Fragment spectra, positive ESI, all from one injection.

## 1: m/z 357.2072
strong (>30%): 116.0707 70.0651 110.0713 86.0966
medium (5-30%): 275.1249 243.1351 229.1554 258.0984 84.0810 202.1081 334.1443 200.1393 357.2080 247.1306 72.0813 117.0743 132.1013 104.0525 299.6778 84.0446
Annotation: Small ions: 116.0707 C5H10NO2+, 110.0713 C5H8N3+, 86.0966 C5H12N+, 84.0810 C5H10N+, 84.0446 C4H6NO+, 72.0813 C4H10N+, 70.0651 C4H8N+. Possible markers: 110.0713 (histidine immonium), 86.0966 (leucine or isoleucine immonium), 70.0651 (proline immonium). No formula scored well. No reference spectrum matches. Retention time: 202 s.

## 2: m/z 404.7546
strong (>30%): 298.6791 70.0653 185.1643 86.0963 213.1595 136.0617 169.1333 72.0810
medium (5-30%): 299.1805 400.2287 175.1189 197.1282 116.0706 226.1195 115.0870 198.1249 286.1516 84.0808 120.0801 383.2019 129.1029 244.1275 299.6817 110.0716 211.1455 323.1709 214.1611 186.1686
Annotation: Small ions: 129.1029 C6H13N2O+, 116.0706 C5H10NO2+, 115.0870 C5H11N2O+, 86.0963 C5H12N+, 84.0808 C5H10N+, 72.0810 C4H10N+, 70.0653 C4H8N+. Possible markers: 86.0963 (leucine or isoleucine immonium), 70.0653 (proline immonium). No formula scored well. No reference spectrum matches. Retention time: 210 s.

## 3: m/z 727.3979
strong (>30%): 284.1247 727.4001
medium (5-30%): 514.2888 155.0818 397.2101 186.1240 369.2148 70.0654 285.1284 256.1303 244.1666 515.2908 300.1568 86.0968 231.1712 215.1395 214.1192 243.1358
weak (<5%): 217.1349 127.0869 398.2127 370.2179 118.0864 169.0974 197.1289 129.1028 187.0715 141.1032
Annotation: Best ion formula, uncertain: C32H55N8O11+. (p = 0.64). Retention time: 268 s.
Peak assignments: m/z 727.4001 C32H55N8O11+ (precursor) | m/z 514.2888 C23H40N5O8+ | m/z 244.1666 C11H22N3O3+ | m/z 231.1712 C11H23N2O3+ | m/z 217.1349 C13H17N2O+ | m/z 215.1395 C10H19N2O3+ | m/z 214.1192 C9H16N3O3+ | m/z 186.1240 C8H16N3O2+ | m/z 155.0818 C7H11N2O2+ | m/z 86.0968 C5H12N+ | m/z 70.0654 C4H8N+

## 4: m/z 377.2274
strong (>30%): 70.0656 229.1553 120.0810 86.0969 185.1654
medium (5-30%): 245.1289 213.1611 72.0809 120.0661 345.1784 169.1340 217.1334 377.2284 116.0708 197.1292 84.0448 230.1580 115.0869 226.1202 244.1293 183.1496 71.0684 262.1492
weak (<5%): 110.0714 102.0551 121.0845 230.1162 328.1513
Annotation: Small ions: 116.0708 C5H10NO2+, 115.0869 C5H11N2O+, 86.0969 C5H12N+, 84.0448 C4H6NO+, 72.0809 C4H10N+, 70.0656 C4H8N+. Possible markers: 86.0969 (leucine or isoleucine immonium), 70.0656 (proline immonium). Tentative formulas, best first: C17H33N2O7+ (90% of fragment height). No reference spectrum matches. Retention time: 265 s.

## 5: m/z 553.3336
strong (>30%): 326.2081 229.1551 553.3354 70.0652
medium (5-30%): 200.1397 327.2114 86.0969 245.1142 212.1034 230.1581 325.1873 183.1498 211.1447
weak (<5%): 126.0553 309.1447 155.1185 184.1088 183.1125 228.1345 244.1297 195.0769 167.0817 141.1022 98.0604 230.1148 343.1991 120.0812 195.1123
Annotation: Tentatively CCC(C)C(NC(=O)C(N)CC(N)=O)C(=O)N1CCCC1C(=O)N1CCCC1C(=O)NC(CC(C)C)C(=O)O or a related isomer (C26H44N6O7, [M+H]+). Likely class: Polypeptides. (p = 0.53). Retention time: 260 s.
Peak assignments: m/z 553.3354 C26H45N6O7+ (precursor) | m/z 326.2081 C16H28N3O4+ | m/z 325.1873 C15H25N4O4+ | m/z 309.1447 C15H21N2O5+ | m/z 229.1551 C11H21N2O3+ | m/z 212.1034 C9H14N3O3+ | m/z 211.1447 C11H19N2O2+ | m/z 200.1397 C9H18N3O2+ | m/z 184.1088 C8H14N3O2+ | m/z 155.1185 C8H15N2O+ | m/z 126.0553 C6H8NO2+ | m/z 86.0969 C5H12N+ | m/z 70.0652 C4H8N+
Structure candidates for C26H44N6O7 [M+H]+, most likely first: CCC(C)C(NC(=O)C(N)CC(N)=O)C(=O)N1CCCC1C(=O)N1CCCC1C(=O)NC(CC(C)C)C(=O)O 30% | CCC(C)C(NC(=O)C1CCCN1C(=O)C1CCCN1C(=O)C(NC(=O)C(N)CC(N)=O)C(C)CC)C(=O)O (in silico) 10% | not listed 60%

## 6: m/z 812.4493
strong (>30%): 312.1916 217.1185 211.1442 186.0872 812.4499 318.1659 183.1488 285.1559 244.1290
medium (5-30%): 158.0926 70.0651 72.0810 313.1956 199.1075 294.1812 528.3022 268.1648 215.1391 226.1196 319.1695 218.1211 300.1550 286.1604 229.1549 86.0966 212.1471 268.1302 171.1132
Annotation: Likely formula C36H61N9O12 ([M+H]+, ion C36H62N9O12+). Likely class: Polypeptides. (p = 0.80). Retention time: 239 s.
Peak assignments: m/z 812.4499 C36H62N9O12+ (precursor) | m/z 318.1659 C13H24N3O6+ | m/z 294.1812 C15H24N3O3+ | m/z 244.1290 C10H18N3O4+ | m/z 229.1549 C11H21N2O3+ | m/z 226.1196 C10H16N3O3+ | m/z 217.1185 C9H17N2O4+ | m/z 215.1391 C10H19N2O3+ | m/z 211.1442 C11H19N2O2+ | m/z 199.1075 C9H15N2O3+ | m/z 186.0872 C7H12N3O3+ | m/z 171.1132 C8H15N2O2+ | m/z 158.0926 C6H12N3O2+ | m/z 86.0966 C5H12N+ | m/z 72.0810 C4H10N+ | m/z 70.0651 C4H8N+

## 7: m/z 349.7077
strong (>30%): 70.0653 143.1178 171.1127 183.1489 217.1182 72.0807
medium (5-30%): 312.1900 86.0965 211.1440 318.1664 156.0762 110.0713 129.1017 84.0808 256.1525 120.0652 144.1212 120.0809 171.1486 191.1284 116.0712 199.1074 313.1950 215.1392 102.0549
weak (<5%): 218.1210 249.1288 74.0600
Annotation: Small ions: 116.0712 C5H10NO2+, 110.0713 C5H8N3+, 102.0549 C4H8NO2+, 86.0965 C5H12N+, 84.0808 C5H10N+, 72.0807 C4H10N+, 70.0653 C4H8N+. Possible markers: 86.0965 (leucine or isoleucine immonium), 70.0653 (proline immonium). No formula scored well. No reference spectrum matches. Retention time: 221 s.

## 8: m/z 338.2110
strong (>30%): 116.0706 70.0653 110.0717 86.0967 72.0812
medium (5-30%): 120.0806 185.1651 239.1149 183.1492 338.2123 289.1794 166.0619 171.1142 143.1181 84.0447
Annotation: Small ions: 116.0706 C5H10NO2+, 86.0967 C5H12N+, 84.0447 C4H6NO+, 72.0812 C4H10N+, 70.0653 C4H8N+. Possible markers: 86.0967 (leucine or isoleucine immonium), 70.0653 (proline immonium). No formula scored well. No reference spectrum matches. Retention time: 248 s.

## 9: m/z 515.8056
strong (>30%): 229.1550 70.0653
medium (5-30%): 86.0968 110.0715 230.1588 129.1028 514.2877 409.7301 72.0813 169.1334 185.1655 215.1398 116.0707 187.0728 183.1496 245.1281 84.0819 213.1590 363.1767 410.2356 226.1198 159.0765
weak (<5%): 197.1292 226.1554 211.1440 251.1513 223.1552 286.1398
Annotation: Small ions: 159.0765 C6H11N2O3+, 129.1028 C6H13N2O+, 116.0707 C5H10NO2+, 86.0968 C5H12N+, 84.0819 C5H10N+, 72.0813 C4H10N+, 70.0653 C4H8N+. Possible markers: 86.0968 (leucine or isoleucine immonium), 70.0653 (proline immonium). No formula scored well. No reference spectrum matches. Retention time: 261 s.

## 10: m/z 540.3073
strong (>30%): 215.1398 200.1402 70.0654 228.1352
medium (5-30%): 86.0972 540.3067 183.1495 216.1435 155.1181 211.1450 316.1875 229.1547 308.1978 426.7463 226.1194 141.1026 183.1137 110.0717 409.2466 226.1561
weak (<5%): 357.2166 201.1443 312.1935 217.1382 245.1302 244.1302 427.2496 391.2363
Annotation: Small ions: 86.0972 C5H12N+, 70.0654 C4H8N+. Possible markers: 86.0972 (leucine or isoleucine immonium), 70.0654 (proline immonium). No formula scored well. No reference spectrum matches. Retention time: 286 s.

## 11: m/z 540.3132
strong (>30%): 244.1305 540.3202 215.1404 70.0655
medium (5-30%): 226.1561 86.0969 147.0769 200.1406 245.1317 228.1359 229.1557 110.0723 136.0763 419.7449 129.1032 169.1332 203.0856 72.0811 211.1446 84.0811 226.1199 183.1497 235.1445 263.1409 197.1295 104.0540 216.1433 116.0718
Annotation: Small ions: 147.0769 C5H11N2O3+, 136.0763 C8H10NO+, 129.1032 C6H13N2O+, 116.0718 C5H10NO2+, 86.0969 C5H12N+, 84.0811 C5H10N+, 72.0811 C4H10N+, 70.0655 C4H8N+. Possible markers: 86.0969 (leucine or isoleucine immonium), 70.0655 (proline immonium). No formula scored well. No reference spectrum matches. Retention time: 270 s.

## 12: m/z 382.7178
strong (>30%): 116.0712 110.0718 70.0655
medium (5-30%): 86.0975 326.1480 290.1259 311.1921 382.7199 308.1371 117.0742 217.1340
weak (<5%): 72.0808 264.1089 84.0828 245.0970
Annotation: Small ions: 116.0712 C5H10NO2+, 86.0975 C5H12N+, 70.0655 C4H8N+. Possible markers: 86.0975 (leucine or isoleucine immonium), 70.0655 (proline immonium). No formula scored well. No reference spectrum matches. Retention time: 271 s.

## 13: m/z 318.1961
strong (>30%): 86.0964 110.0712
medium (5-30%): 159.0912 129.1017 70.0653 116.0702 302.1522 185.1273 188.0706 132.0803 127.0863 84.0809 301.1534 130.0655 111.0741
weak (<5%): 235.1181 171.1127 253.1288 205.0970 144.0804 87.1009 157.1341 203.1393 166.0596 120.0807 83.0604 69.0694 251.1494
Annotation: Tentative formulas, best first: C21H24N3+ (53% of fragment height). Under C21H24N3+: fragment formulas: 159.0912 C10H11N2+, 144.0804 C10H10N+, 132.0803 C9H10N+, 130.0655 C9H8N+, 110.0712 C5H8N3+, 86.0964 C5H12N+, 84.0809 C5H10N+, 70.0653 C4H8N+. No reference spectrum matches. Retention time: 223 s.

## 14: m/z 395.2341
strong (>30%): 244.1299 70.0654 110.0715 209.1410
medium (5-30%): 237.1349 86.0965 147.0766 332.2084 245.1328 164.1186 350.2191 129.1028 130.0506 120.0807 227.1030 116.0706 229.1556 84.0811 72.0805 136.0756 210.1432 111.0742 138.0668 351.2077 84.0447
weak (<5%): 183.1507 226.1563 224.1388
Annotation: Small ions: 147.0766 C5H11N2O3+, 130.0506 C5H8NO3+, 129.1028 C6H13N2O+, 116.0706 C5H10NO2+, 86.0965 C5H12N+, 84.0811 C5H10N+, 84.0447 C4H6NO+, 72.0805 C4H10N+, 70.0654 C4H8N+. Possible markers: 86.0965 (leucine or isoleucine immonium), 70.0654 (proline immonium). No formula scored well. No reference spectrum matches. Retention time: 227 s.

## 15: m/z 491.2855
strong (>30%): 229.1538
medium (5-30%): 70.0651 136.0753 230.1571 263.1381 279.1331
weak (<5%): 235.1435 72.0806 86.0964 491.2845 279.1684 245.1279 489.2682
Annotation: Likely formula C25H38N4O6 ([M+H]+, ion C25H39N4O6+). Retention time: 214 s.

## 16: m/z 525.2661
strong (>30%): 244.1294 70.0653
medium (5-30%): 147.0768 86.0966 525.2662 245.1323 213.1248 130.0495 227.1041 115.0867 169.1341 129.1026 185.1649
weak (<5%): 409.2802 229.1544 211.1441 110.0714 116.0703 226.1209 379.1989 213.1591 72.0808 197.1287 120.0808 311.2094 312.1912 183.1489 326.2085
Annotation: Likely formula C23H36N6O8 ([M+H]+, ion C23H37N6O8+). Likely class: Polypeptides. (p = 0.90). Retention time: 235 s.
Peak assignments: m/z 525.2662 C23H37N6O8+ (precursor) | m/z 244.1294 C10H18N3O4+ | m/z 213.1248 C10H17N2O3+ | m/z 185.1649 C10H21N2O+ | m/z 169.1341 C9H17N2O+ | m/z 147.0768 C5H11N2O3+ | m/z 130.0495 C5H8NO3+ | m/z 129.1026 C6H13N2O+ | m/z 115.0867 C5H11N2O+ | m/z 86.0966 C5H12N+ | m/z 70.0653 C4H8N+
Structure candidates for C23H36N6O8 [M+H]+, most likely first: CC(C)CC(NC(=O)CNC(=O)C1CCC(=O)N1)C(=O)N1CCCC1C(=O)NC(CCC(N)=O)C(=O)O (in silico) 9% | CCC(C)C(NC(=O)CNC(=O)C1CCC(=O)N1)C(=O)N1CCCC1C(=O)NC(CCC(N)=O)C(=O)O (in silico) 4% | not listed 87%

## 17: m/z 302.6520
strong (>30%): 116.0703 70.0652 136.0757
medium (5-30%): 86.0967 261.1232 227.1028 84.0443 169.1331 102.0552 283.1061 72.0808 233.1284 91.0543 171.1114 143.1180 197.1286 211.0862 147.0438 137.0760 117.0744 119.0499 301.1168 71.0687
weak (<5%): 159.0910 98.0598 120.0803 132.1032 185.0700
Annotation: Small ions: 102.0552 C4H8NO2+, 91.0543 C7H7+, 86.0967 C5H12N+, 84.0443 C4H6NO+, 72.0808 C4H10N+, 70.0652 C4H8N+. Possible markers: 86.0967 (leucine or isoleucine immonium), 84.0443 (glutamate or glutamine fragment), 70.0652 (proline immonium). No formula scored well. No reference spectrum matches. Retention time: 223 s.

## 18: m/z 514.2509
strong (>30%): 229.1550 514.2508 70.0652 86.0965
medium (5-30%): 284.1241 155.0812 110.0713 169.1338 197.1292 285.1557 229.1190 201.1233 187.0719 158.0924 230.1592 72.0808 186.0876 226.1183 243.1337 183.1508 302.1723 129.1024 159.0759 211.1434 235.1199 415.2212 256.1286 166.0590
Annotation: Small ions: 159.0759 C6H11N2O3+, 158.0924 C6H12N3O2+, 110.0713 C5H8N3+, 86.0965 C5H12N+, 72.0808 C4H10N+, 70.0652 C4H8N+. Possible markers: 110.0713 (histidine immonium), 86.0965 (leucine or isoleucine immonium), 70.0652 (proline immonium). No formula scored well. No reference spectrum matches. Retention time: 196 s.

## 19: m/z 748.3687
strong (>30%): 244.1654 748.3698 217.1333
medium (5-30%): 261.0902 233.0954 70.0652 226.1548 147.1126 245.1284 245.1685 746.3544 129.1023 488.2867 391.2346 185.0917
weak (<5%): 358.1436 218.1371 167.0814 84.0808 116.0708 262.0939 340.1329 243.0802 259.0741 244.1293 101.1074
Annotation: Likely CSCCC(NC(=O)C(N)CCC(=O)O)C(=O)N1CCCC1C(=O)NC(Cc1ccccc1)C(=O)N1CCCC1C(=O)NC(CCCCN)C(=O)O or a close isomer (C35H53N7O9S, [M+H]+). Likely class: Polypeptides. (p = 0.77). Retention time: 229 s.
Peak assignments: m/z 748.3698 C35H54N7O9S+ (precursor) | m/z 245.1284 C14H17N2O2+ | m/z 244.1654 C11H22N3O3+ | m/z 226.1548 C11H20N3O2+ | m/z 217.1333 C13H17N2O+ | m/z 185.0917 C8H13N2O3+ | m/z 147.1126 C6H15N2O2+ | m/z 129.1023 C6H13N2O+ | m/z 70.0652 C4H8N+
Structure candidates for C35H53N7O9S [M+H]+, most likely first: CSCCC(NC(=O)C(N)CCC(=O)O)C(=O)N1CCCC1C(=O)NC(Cc1ccccc1)C(=O)N1CCCC1C(=O)NC(CCCCN)C(=O)O 77% | not listed 23%

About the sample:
Acquired on: impact II
Preparation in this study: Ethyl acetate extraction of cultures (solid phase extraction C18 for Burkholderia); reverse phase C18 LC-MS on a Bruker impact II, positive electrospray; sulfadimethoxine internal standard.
Medium: LB
Material: LB culture medium
Run type: medium control
Repository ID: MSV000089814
